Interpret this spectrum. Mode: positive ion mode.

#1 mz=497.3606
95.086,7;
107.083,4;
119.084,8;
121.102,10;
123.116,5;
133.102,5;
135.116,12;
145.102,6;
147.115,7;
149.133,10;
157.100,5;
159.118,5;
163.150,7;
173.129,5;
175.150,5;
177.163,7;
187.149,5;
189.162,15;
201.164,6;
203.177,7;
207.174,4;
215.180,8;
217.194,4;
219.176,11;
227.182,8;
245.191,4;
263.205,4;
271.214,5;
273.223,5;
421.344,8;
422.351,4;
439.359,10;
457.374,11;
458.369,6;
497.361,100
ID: Tentative composition C30H50NaO4+. Retention time: 6.7 min.
Annotated peaks: 95.086 C7H11+ | 121.102 C9H13+ | 123.116 C9H15+ | 133.102 C10H13+ | 135.116 C10H15+ | 145.102 C11H13+ | 177.163 C13H21+ | 187.149 C14H19+ | 201.164 C15H21+ | 207.174 C14H23O+ | 215.180 C16H23+ | 245.191 C17H25O+ | 421.344 C28H46NaO+ (loss of C2H4O3) | 422.351 C28H47NaO+• | 497.361 C30H50NaO4+ precursor

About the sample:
Organism or sample type: Acinonyx jubatus
Instrument: maXis
Preparation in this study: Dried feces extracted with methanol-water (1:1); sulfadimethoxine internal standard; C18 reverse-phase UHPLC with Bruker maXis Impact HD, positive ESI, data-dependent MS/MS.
Sample: health: healthy; treatment: original diet (Special Beef); material: feces; method: C18 positive ESI maXis
Study: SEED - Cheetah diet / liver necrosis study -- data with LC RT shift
